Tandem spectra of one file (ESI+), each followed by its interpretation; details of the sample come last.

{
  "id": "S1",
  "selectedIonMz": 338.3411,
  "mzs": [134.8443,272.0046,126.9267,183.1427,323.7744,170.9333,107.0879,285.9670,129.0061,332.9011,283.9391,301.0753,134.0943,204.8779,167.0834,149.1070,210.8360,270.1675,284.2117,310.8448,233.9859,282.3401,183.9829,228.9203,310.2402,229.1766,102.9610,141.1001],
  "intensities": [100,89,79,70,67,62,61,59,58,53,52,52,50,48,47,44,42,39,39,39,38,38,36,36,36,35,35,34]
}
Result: Best ion formula, uncertain: C22H44NO+. This scan alone may not settle the call. Much of the strong signal is not assigned to this ion. RT 10.9 min. CE 15.

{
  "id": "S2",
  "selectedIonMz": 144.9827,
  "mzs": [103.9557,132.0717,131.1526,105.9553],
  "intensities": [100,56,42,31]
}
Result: Best ion formula, uncertain: C5H2N2NaS+. This scan alone may not settle the call. Much of the strong signal is not assigned to this ion. RT 10.9 min. CE 15.

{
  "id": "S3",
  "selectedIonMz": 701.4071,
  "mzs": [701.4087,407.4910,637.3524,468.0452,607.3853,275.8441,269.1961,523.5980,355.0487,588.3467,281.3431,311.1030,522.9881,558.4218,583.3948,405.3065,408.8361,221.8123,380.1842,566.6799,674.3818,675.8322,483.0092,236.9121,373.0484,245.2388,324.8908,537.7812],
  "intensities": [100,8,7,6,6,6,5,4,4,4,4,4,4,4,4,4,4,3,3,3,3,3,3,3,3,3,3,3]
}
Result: Best ion formula, uncertain: C42H63KO4P+. This ion alone may not settle the call. RT 11.2 min. CE 15.

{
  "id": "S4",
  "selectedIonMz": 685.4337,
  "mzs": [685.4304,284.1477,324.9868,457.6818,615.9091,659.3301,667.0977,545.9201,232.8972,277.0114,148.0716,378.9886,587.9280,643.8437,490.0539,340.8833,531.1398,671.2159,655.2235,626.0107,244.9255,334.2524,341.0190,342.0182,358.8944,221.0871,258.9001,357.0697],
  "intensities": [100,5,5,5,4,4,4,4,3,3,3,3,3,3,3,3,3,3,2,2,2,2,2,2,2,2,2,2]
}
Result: Ion formula C42H63NaO4P+; adduct and structure open. This ion alone may not settle the call. RT 11.3 min. CE 15.

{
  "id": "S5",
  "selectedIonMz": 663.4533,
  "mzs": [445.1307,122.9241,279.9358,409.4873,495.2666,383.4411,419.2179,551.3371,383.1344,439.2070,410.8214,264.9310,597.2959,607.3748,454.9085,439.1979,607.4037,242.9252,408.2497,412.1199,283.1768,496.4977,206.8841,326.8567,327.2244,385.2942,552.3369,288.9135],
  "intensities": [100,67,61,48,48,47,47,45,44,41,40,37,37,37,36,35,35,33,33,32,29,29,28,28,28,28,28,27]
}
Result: Best ion formula, uncertain: C42H64O4P+. Much of the strong signal is not assigned to this ion. RT 11.4 min. CE 15.

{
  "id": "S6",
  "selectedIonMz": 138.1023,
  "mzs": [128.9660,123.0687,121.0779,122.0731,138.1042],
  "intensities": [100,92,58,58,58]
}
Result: Best ion formula, uncertain: C7H12N3+. Much of the strong signal is not assigned to this ion. The spectrum may be mixed. RT 11.4 min. CE 15.

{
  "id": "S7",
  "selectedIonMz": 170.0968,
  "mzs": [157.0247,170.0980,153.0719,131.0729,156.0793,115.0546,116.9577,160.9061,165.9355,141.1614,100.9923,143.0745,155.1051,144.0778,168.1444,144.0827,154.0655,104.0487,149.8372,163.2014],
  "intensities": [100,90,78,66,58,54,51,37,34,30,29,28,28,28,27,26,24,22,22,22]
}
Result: Best ion formula, uncertain: C12H12N+. This scan alone may not settle the call. RT 11.4 min. CE 15.

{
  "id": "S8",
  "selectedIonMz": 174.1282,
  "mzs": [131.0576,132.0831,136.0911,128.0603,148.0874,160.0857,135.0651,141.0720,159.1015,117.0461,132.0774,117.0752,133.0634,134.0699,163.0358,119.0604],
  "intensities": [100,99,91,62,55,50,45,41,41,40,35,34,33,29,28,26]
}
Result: Ion formula C12H16N+; adduct and structure open. This scan alone may not settle the call. Much of the strong signal is not assigned to this ion. The spectrum may be mixed. RT 11.5 min. CE 15.

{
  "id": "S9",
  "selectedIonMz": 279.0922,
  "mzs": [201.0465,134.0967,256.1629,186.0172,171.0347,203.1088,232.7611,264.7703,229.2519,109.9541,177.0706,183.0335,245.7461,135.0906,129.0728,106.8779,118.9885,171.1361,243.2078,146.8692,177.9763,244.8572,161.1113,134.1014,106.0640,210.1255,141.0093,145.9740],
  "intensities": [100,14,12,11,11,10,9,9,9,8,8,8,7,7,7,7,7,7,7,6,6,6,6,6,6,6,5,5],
  "assignment": ["C12H10OP+ loss of C6H6","","","","","","","","","","","","","","","","","","","","","","","","","","",""]
}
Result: Tentatively Triphenylphosphine oxide, O=P(c1ccccc1)(c1ccccc1)c1ccccc1 (C18H15OP, [M+H]+). RT 11.6 min. CE 15.
Chance of each structure for C18H15OP [M+H]+: 0.61 Triphenylphosphine oxide, O=P(c1ccccc1)(c1ccccc1)c1ccccc1; 0.04 4-diphenylphosphanylphenol, Oc1ccc(P(c2ccccc2)c2ccccc2)cc1; 0.03 2-diphenylphosphanylphenol, Oc1ccccc1P(c1ccccc1)c1ccccc1; 0.32 something else

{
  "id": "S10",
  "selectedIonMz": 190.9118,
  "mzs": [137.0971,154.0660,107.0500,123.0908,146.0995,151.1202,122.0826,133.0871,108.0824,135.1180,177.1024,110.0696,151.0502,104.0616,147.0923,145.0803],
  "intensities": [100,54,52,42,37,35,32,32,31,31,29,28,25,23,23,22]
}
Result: Formula: undetermined. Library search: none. The spectrum may be mixed. RT 11.6 min. CE 15.

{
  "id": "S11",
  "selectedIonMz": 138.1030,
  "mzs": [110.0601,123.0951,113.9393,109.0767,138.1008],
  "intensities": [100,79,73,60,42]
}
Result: Best ion formula, uncertain: C7H12N3+. This scan alone may not settle the call. Much of the strong signal is not assigned to this ion. The spectrum may be mixed. RT 11.8 min. CE 15.

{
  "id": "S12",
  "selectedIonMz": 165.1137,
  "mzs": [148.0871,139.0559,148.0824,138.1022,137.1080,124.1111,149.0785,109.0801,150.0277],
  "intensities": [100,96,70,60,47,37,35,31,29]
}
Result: Tentatively Azobisisobutyronitrile, CC(C)(C#N)N=NC(C)(C)C#N (C8H12N4, [M+H]+). Much of the strong signal is not assigned to this ion. The spectrum may be mixed. RT 11.9 min. CE 15.

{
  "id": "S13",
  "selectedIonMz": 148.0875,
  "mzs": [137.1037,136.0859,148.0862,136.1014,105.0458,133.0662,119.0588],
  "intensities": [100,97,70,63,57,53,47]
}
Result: Ion formula C8H10N3+; adduct and structure open. This scan alone may not settle the call. Much of the strong signal is not assigned to this ion. The spectrum may be mixed. RT 11.9 min. CE 15.

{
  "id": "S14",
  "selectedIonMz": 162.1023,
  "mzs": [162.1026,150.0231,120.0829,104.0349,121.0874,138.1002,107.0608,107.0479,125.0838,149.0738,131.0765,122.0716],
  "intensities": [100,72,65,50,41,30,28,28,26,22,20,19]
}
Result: Best ion formula, uncertain: C9H12N3+. This scan alone may not settle the call. Much of the strong signal is not assigned to this ion. The spectrum may be mixed. RT 11.9 min. CE 15.

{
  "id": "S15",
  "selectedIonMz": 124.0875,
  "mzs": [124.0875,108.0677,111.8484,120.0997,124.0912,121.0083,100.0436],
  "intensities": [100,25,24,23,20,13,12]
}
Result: Best ion formula, uncertain: C6H10N3+. RT 12.0 min. CE 15.

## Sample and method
Mass spectrometer: Waters SYNAPT G2-S
